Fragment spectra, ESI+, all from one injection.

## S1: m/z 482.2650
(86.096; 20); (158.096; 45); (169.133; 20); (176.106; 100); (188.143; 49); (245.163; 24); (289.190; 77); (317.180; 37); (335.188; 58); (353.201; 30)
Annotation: Low-mass fragments fit 169.133 C9H17N2O+, 158.096 C11H12N+, 86.096 C5H12N+. Often a marker: 86.096 (leucine or isoleucine immonium); isomers are possible. Eluted at 5.2 min.

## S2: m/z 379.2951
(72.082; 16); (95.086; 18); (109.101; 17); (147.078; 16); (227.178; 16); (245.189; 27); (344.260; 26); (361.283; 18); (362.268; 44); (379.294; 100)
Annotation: Tentative composition C22H39N2O3+. Eluted at 4.9 min.
Annotated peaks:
m/z 379.294 C22H39N2O3+ precursor
m/z 362.268 C22H36NO3+ loss of NH3
m/z 361.283 C22H37N2O2+ loss of H2O
m/z 245.189 C17H25O+
m/z 109.101 C8H13+
m/z 95.086 C7H11+

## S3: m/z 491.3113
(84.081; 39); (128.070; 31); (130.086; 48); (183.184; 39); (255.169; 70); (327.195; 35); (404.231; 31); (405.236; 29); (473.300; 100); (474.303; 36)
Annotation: Tentative composition C27H43N2O6+. This scan alone may not settle the call. Eluted at 5.0 min.
Annotated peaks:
m/z 473.300 C27H41N2O5+ loss of H2O
m/z 405.236 C22H33N2O5+ loss of C5H10O
m/z 327.195 C21H27O3+
m/z 255.169 C13H23N2O3+
m/z 183.184 C11H23N2+
m/z 130.086 C6H12NO2+
m/z 128.070 C6H10NO2+
m/z 84.081 C5H10N+

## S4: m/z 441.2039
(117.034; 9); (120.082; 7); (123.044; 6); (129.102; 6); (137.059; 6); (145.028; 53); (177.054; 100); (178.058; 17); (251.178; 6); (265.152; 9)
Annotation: [M+H]+ of C24H28N2O6, probably Diferuloyl putrescine, COc1cc(C=CC(=O)NCCCCNC(=O)C=Cc2ccc(O)c(OC)c2)ccc1O. Eluted at 4.3 min.
Candidates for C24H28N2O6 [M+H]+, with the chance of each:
78% Diferuloyl putrescine, COc1cc(C=CC(=O)NCCCCNC(=O)C=Cc2ccc(O)c(OC)c2)ccc1O
22% other
Annotated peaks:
m/z 265.152 C14H21N2O3+ (*NCCCCNC(=O)C=Cc1ccc(O)c(OC)c1)
m/z 251.178 C19H23+
m/z 177.054 C10H9O3+ feruloyl acylium
m/z 145.028 C9H5O2+
m/z 137.059 C8H9O2+
m/z 129.102 C6H13N2O+
m/z 117.034 C8H5O+

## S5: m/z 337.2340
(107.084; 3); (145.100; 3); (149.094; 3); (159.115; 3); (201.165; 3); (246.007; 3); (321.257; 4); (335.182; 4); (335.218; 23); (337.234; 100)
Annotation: Tentative composition C20H33O4+. This scan alone may not settle the call. Eluted at 5.7 min.

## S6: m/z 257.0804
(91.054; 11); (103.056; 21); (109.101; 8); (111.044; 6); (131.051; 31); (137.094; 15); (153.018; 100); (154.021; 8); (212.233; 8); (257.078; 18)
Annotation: [M+H]+ of C15H12O4; a weak lead is Pinocembrin, O=C1CC(c2ccccc2)Oc2cc(O)cc(O)c21 or something close to it. Eluted at 5.4 min.
Candidates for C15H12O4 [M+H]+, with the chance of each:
20% Pinocembrin, O=C1CC(c2ccccc2)Oc2cc(O)cc(O)c21
14% Pinocembrin chalcone, O=C(C=Cc1ccccc1)c1c(O)cc(O)cc1O
66% other
Annotated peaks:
m/z 257.078 C15H13O4+ precursor
m/z 153.018 C7H5O4+
m/z 111.044 C6H7O2+
m/z 91.054 C7H7+

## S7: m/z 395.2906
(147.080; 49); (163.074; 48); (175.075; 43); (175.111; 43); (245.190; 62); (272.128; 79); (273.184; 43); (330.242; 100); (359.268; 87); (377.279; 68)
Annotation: Ion C22H39N2O4+, likely [M+H]+ of C22H38N2O4; structure open. This scan alone may not settle the call. Eluted at 4.9 min.
Annotated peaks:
m/z 377.279 C22H37N2O3+ loss of H2O
m/z 359.268 C22H35N2O2+ loss of 2 H2O
m/z 330.242 C21H32NO2+ loss of CH7NO2
m/z 245.190 C17H25O+
m/z 175.111 C12H15O+
m/z 175.075 C11H11O2+
m/z 163.074 C10H11O2+
m/z 147.080 C10H11O+

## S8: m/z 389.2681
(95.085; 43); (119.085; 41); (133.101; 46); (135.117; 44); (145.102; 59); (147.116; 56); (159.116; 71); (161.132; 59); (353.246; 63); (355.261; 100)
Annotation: Composition C24H37O4+; not identified further. Eluted at 5.2 min.
Annotated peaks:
m/z 353.246 C24H33O2+ loss of 2 H2O
m/z 161.132 C12H17+
m/z 159.116 C12H15+
m/z 147.116 C11H15+
m/z 135.117 C10H15+
m/z 133.101 C10H13+
m/z 119.085 C9H11+
m/z 95.085 C7H11+

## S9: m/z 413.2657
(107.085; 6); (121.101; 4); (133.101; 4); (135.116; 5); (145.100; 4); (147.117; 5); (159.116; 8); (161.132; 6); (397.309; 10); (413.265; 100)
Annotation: Composition C24H38NaO4+; not identified further. Eluted at 5.8 min.
Annotated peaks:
m/z 413.265 C24H38NaO4+ precursor
m/z 161.132 C12H17+
m/z 159.116 C12H15+
m/z 147.117 C11H15+
m/z 145.100 C11H13+
m/z 135.116 C10H15+
m/z 133.101 C10H13+
m/z 121.101 C9H13+
m/z 107.085 C8H11+

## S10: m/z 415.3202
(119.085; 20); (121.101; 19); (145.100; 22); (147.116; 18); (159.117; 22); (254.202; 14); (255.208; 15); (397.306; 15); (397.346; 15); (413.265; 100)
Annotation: Composition C27H43O3+; not identified further. Eluted at 5.9 min.
Candidates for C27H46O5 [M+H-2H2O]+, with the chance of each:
8% 1beta,3alpha,7alpha-trihydroxy-5beta-cholestan-26-oic acid, CC(CCCC(C)C1CCC2C3C(O)CC4CC(O)CC(O)C4(C)C3CCC12C)C(=O)O
5% CC(CCCC(C)C1CC(O)C2C3C(O)CC4CC(O)CCC4(C)C3CCC12C)C(=O)O
87% other
Annotated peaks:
m/z 397.306 C27H41O2+ loss of H2O
m/z 255.208 C19H27+
m/z 254.202 C19H26+•
m/z 159.117 C12H15+
m/z 147.116 C11H15+
m/z 145.100 C11H13+
m/z 121.101 C9H13+
m/z 119.085 C9H11+

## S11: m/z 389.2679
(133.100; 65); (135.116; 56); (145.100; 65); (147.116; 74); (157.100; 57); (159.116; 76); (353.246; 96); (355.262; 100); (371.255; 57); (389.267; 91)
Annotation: Composition C24H37O4+; not identified further. Eluted at 5.3 min.
Candidates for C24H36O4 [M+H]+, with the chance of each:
7% 3,7-Diketocholanic acid, CC(CCC(=O)O)C1CCC2C3C(=O)CC4CC(=O)CCC4(C)C3CCC12C
4% 3,6-Diketocholanic acid, CC(CCC(=O)O)C1CCC2C3CC(=O)C4CC(=O)CCC4(C)C3CCC12C
89% other
Annotated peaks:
m/z 389.267 C24H37O4+ precursor
m/z 371.255 C24H35O3+ loss of H2O
m/z 353.246 C24H33O2+ loss of 2 H2O
m/z 159.116 C12H15+
m/z 157.100 C12H13+
m/z 147.116 C11H15+
m/z 145.100 C11H13+
m/z 135.116 C10H15+
m/z 133.100 C10H13+

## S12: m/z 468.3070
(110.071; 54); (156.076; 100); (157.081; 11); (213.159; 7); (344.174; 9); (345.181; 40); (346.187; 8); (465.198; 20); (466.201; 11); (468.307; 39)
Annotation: Ion C24H42N3O6+, likely [M+H]+ of C24H41N3O6; structure open. This scan alone may not settle the call. Eluted at 4.1 min.
Annotated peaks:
m/z 468.307 C24H42N3O6+ precursor
m/z 213.159 C11H21N2O2+
m/z 156.076 C6H10N3O2+
m/z 110.071 C5H8N3+

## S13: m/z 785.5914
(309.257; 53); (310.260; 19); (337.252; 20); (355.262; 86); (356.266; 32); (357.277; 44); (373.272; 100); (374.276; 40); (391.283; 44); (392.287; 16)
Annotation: Tentative composition C48H81O8+. Eluted at 5.8 min.
Annotated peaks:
m/z 391.283 C24H39O4+
m/z 373.272 C24H37O3+
m/z 357.277 C24H37O2+
m/z 355.262 C24H35O2+
m/z 337.252 C24H33O+
m/z 309.257 C23H33+

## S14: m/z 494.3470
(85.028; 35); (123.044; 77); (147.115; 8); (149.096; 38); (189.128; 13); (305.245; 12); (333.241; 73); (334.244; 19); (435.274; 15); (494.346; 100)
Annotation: Tentative composition C28H48NO6+. This scan alone may not settle the call. Eluted at 5.5 min.
Annotated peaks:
m/z 494.346 C28H48NO6+ precursor
m/z 435.274 C25H39O6+ loss of C3H9N
m/z 333.241 C21H33O3+
m/z 305.245 C20H33O2+
m/z 189.128 C13H17O+
m/z 149.096 C10H13O+
m/z 147.115 C11H15+
m/z 85.028 C4H5O2+

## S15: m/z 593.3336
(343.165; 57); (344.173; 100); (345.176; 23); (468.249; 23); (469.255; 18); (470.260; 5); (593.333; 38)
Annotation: Ion C33H45N4O6+, likely [M+H]+ of C33H44N4O6; structure open. Eluted at 4.3 min.
Candidates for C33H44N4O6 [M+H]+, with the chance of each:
16% CCC1=C(C)C(Cc2[nH]c(C=C3N=C(CC4NC(=O)C(C)C4CC)C(C)=C3CCC(=O)O)c(CCC(=O)O)c2C)NC1=O (in silico)
84% other
Annotated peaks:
m/z 593.333 C33H45N4O6+ precursor
m/z 469.255 C28H37O6+
m/z 344.173 C22H22N3O+

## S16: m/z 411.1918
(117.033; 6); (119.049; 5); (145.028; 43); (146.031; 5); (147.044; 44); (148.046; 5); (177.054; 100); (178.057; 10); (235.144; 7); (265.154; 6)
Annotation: [M+H]+ of C23H26N2O5, probably COc1cc(C=CC(=O)NCCCCNC(=O)C=Cc2ccc(O)cc2)ccc1O. Eluted at 4.2 min.
Candidates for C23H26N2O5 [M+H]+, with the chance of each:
73% COc1cc(C=CC(=O)NCCCCNC(=O)C=Cc2ccc(O)cc2)ccc1O
4% Coumaroyl feruloylputrescine, COc1cc(C=CC(=O)N(CCCCN)C(=O)C=Cc2ccc(O)cc2)ccc1O
23% other
Annotated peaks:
m/z 265.154 C14H21N2O3+
m/z 235.144 C13H19N2O2+ (*NCCCCNC(=O)C=Cc1ccc(O)cc1)
m/z 177.054 C10H9O3+ feruloyl acylium
m/z 147.044 C9H7O2+ coumaroyl acylium
m/z 145.028 C9H5O2+
m/z 119.049 C8H7O+ (*C=Cc1ccc(O)cc1)
m/z 117.033 C8H5O+

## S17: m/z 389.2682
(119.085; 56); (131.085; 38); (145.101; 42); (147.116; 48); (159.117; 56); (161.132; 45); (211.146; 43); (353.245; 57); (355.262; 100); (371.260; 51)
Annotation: Composition C24H37O4+; not identified further. Eluted at 4.7 min.
Annotated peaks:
m/z 353.245 C24H33O2+ loss of 2 H2O
m/z 211.146 C16H19+
m/z 161.132 C12H17+
m/z 147.116 C11H15+
m/z 145.101 C11H13+
m/z 131.085 C10H11+
m/z 119.085 C9H11+

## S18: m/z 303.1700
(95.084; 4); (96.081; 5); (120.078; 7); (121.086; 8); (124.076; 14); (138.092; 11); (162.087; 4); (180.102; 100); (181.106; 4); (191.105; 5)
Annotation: Tentative composition C17H23N2O3+. Eluted at 5.5 min.
Annotated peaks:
m/z 191.105 C12H15O2+
m/z 180.102 C10H14NO2+
m/z 138.092 C8H12NO+
m/z 124.076 C7H10NO+
m/z 121.086 C5H13O3+
m/z 96.081 C6H10N+

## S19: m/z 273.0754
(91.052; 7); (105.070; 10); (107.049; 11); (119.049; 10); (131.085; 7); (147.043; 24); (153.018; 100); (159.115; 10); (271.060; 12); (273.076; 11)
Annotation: [M+H]+ of C15H12O5; a weak lead is Naringenin chalcone, O=C(C=Cc1ccc(O)cc1)c1c(O)cc(O)cc1O or something close to it. Eluted at 4.5 min.
Candidates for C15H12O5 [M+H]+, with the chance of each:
48% Naringenin chalcone, O=C(C=Cc1ccc(O)cc1)c1c(O)cc(O)cc1O
10% naringenin, O=C1CC(c2ccc(O)cc2)Oc2cc(O)cc(O)c21
3% 4',5,8-Trihydroxyflavanone, O=C1CC(c2ccc(O)cc2)Oc2c(O)ccc(O)c21
39% other
Annotated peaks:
m/z 273.076 C15H13O5+ precursor
m/z 153.018 C7H5O4+
m/z 147.043 C9H7O2+
m/z 119.049 C8H7O+
m/z 107.049 C7H7O+
m/z 105.070 C8H9+

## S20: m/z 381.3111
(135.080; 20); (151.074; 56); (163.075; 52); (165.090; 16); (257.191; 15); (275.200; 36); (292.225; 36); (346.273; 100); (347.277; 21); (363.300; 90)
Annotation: Tentative composition C22H41N2O3+. Eluted at 5.2 min.
Annotated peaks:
m/z 363.300 C22H39N2O2+ loss of H2O
m/z 346.273 C22H36NO2+ loss of H2O + NH3
m/z 292.225 C18H30NO2+ loss of C4H11NO
m/z 165.090 C10H13O2+
m/z 163.075 C10H11O2+
m/z 151.074 C9H11O2+
m/z 135.080 C9H11O+

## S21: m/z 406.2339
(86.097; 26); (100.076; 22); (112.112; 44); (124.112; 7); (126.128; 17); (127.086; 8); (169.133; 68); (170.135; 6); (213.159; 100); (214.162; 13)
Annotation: Ion C21H32N3O5+, likely [M+H]+ of C21H31N3O5; structure open. This scan alone may not settle the call. Eluted at 4.0 min.
Annotated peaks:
m/z 213.159 C11H21N2O2+
m/z 169.133 C9H17N2O+
m/z 127.086 C6H11N2O+
m/z 126.128 C8H16N+
m/z 124.112 C8H14N+
m/z 112.112 C7H14N+
m/z 100.076 C5H10NO+
m/z 86.097 C5H12N+

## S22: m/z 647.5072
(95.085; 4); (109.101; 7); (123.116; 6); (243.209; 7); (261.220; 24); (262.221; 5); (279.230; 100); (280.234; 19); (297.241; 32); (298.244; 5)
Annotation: Tentative composition C36H71O9+. Eluted at 6.1 min.
Annotated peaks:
m/z 297.241 C18H33O3+
m/z 279.230 C18H31O2+
m/z 261.220 C18H29O+
m/z 243.209 C18H27+
m/z 123.116 C9H15+
m/z 109.101 C8H13+
m/z 95.085 C7H11+

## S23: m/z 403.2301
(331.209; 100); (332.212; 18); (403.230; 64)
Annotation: Ion C18H36NaO8+, likely [M+Na]+ of C18H36O8; structure open. Eluted at 4.4 min.
Candidates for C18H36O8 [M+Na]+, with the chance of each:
30% CC(O)COC(C)COC(C)COC(C)COC(C)COCCC(=O)O
12% CCC(C)COCCOCCOCCOCCOCCOCCC(=O)O
3% CC(O)COC(C)COC(C)COC(C)COC(C)COC(C)C(=O)O (in silico)
55% other

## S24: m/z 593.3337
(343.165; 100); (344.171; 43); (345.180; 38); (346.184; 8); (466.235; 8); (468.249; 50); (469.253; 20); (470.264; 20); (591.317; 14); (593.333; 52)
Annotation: Ion C33H45N4O6+, likely [M+H]+ of C33H44N4O6; structure open. Eluted at 4.3 min.
Candidates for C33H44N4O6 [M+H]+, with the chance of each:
12% CCC1=C(C)C(=O)NC1CC1=NC(=Cc2[nH]c(CC3NC(=O)C(CC)C3C)c(C)c2CCC(=O)O)C(CCC(=O)O)=C1C (in silico)
4% CCC=C(C)C(Cc1[nH]c(C=C2N=C(CC3NC(=O)C(C)=C3CC)C(C)=C2CCC(=O)O)c(CCC(=O)O)c1C)NC=O
84% other
Annotated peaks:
m/z 593.333 C33H45N4O6+ precursor
m/z 345.180 C19H25N2O4+

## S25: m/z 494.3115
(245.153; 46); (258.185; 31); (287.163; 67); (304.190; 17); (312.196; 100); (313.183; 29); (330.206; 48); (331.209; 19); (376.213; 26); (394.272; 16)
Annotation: Ion C27H44NO7+, likely [M+H]+ of C27H43NO7; structure open. This scan alone may not settle the call. Eluted at 4.6 min.
Annotated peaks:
m/z 394.272 C26H36NO2+
m/z 330.206 C20H28NO3+
m/z 304.190 C18H26NO3+
m/z 287.163 C18H23O3+
m/z 258.185 C17H24NO+
m/z 245.153 C16H21O2+

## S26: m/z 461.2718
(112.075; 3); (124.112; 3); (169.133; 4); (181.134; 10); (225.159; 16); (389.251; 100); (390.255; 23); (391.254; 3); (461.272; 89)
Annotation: Ion C21H42NaO9+, likely [M+Na]+ of C21H42O9; structure open. This scan alone may not settle the call. Eluted at 4.7 min.
Candidates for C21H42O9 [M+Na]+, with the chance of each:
31% CCCCCCOCCOCCOCCOCCOCCOCCOCCC(=O)O
14% CC(O)COC(C)COC(C)COC(C)COC(C)COC(C)COCCC(=O)O
55% other

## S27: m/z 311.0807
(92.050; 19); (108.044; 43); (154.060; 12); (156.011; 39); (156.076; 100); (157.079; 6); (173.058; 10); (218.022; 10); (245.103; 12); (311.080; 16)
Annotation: [M+H]+ of C12H14N4O4S, probably Sulfadimethoxine, COc1cc(NS(=O)(=O)c2ccc(N)cc2)nc(OC)n1. Class: Benzene and substituted derivatives. Eluted at 4.0 min.
Candidates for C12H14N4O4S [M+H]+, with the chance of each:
79% Sulfadimethoxine, COc1cc(NS(=O)(=O)c2ccc(N)cc2)nc(OC)n1
9% sulphamoprine, COc1cc(OC)nc(NS(=O)(=O)c2ccc(N)cc2)n1
5% Sulfadoxine, COc1ncnc(NS(=O)(=O)c2ccc(N)cc2)c1OC
7% other
Annotated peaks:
m/z 311.080 C12H15N4O4S+ precursor
m/z 245.103 C12H13N4O2+ loss of H2O2S
m/z 218.022 C6H8N3O4S+ (*S(=O)(=O)Nc1cc(OC)nc(OC)n1)
m/z 156.076 C6H10N3O2+ (*Nc1cc(OC)nc(OC)n1)
m/z 156.011 C6H6NO2S+ (*S(=O)(=O)c1ccc(N)cc1)
m/z 154.060 C6H8N3O2+ (*Nc1cc(OC)nc(OC)n1)
m/z 108.044 C6H6NO+
m/z 92.050 C6H6N+ (*c1ccc(N)cc1)

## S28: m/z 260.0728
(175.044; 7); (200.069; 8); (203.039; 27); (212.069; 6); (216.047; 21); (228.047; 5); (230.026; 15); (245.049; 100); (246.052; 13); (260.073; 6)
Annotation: Ion C14H14NO2S+, likely [M+H]+ of C14H13NO2S; structure open. Eluted at 6.0 min.
Annotated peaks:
m/z 260.073 C14H14NO2S+ precursor
m/z 245.049 C13H11NO2S+•
m/z 230.026 C12H8NO2S+ loss of C2H6
m/z 228.047 C13H10NOS+ loss of CH4O
m/z 216.047 C12H10NOS+ loss of C2H4O
m/z 212.069 C13H10NO2+ loss of CH4S
m/z 203.039 C11H9NOS+•
m/z 200.069 C12H10NO2+ loss of C2H4S

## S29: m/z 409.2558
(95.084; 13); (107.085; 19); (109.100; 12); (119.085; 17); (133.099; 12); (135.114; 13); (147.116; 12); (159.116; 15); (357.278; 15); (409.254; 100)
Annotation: Tentative composition C23H37O6+. This scan alone may not settle the call. Eluted at 5.7 min.

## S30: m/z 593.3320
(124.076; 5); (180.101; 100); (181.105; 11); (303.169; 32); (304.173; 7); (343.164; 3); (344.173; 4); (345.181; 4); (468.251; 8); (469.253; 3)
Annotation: Tentatively Urobilinogen, CCC1=C(C)C(Cc2[nH]c(Cc3[nH]c(CC4NC(=O)C(C)=C4CC)c(C)c3CCC(=O)O)c(CCC(=O)O)c2C)NC1=O (C33H44N4O6, [M+H]+). Class: Tetrapyrroles and derivatives. Eluted at 5.3 min.
Candidates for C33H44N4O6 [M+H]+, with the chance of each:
65% Urobilinogen, CCC1=C(C)C(Cc2[nH]c(Cc3[nH]c(CC4NC(=O)C(C)=C4CC)c(C)c3CCC(=O)O)c(CCC(=O)O)c2C)NC1=O
6% CCC1=C(C)C(Cc2[nH]c(Cc3[nH]c(CC4NC(=O)C(CC)=C4C)c(C)c3CCC(=O)O)c(CCC(=O)O)c2C)NC1=O
29% other
Annotated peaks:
m/z 468.251 C31H34NO3+
m/z 344.173 C22H22N3O+
m/z 303.169 C17H23N2O3+
m/z 180.101 C10H14NO2+
m/z 124.076 C7H10NO+

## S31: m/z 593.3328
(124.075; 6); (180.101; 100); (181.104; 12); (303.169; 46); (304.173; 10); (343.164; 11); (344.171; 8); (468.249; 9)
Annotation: Tentatively Urobilinogen, CCC1=C(C)C(Cc2[nH]c(Cc3[nH]c(CC4NC(=O)C(C)=C4CC)c(C)c3CCC(=O)O)c(CCC(=O)O)c2C)NC1=O (C33H44N4O6, [M+H]+). Eluted at 5.4 min.
Candidates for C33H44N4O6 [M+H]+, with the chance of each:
65% Urobilinogen, CCC1=C(C)C(Cc2[nH]c(Cc3[nH]c(CC4NC(=O)C(C)=C4CC)c(C)c3CCC(=O)O)c(CCC(=O)O)c2C)NC1=O
6% CCC1=C(C)C(Cc2[nH]c(Cc3[nH]c(CC4NC(=O)C(CC)=C4C)c(C)c3CCC(=O)O)c(CCC(=O)O)c2C)NC1=O
29% other
Annotated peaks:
m/z 343.164 C19H23N2O4+
m/z 303.169 C17H23N2O3+
m/z 180.101 C10H14NO2+
m/z 124.075 C7H10NO+

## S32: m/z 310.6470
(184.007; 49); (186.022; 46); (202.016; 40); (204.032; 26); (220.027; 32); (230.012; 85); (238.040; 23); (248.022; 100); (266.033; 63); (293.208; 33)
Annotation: Unassigned. Eluted at 6.2 min.

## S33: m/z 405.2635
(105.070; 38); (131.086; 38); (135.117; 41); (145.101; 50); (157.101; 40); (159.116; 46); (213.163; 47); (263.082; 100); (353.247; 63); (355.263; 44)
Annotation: Composition C24H37O5+; not identified further. Eluted at 5.2 min.
Annotated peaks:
m/z 213.163 C16H21+
m/z 159.116 C12H15+
m/z 157.101 C12H13+
m/z 145.101 C11H13+
m/z 135.117 C10H15+
m/z 131.086 C10H11+
m/z 105.070 C8H9+

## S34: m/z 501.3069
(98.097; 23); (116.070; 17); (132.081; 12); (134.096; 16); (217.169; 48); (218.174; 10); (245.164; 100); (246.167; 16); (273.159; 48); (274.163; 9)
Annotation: Low-mass fragments fit 134.096 C9H12N+, 132.081 C9H10N+, 116.070 C5H10NO2+, 98.097 C6H12N+. Eluted at 4.5 min.

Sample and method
Sample origin: Mus musculus
MS platform: maXis
Preparation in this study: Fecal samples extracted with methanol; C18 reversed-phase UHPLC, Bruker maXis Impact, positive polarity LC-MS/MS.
Extract: methanol
Material: feces
Method: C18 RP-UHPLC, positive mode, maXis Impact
Title: SEED Mouse Fecal
MassIVE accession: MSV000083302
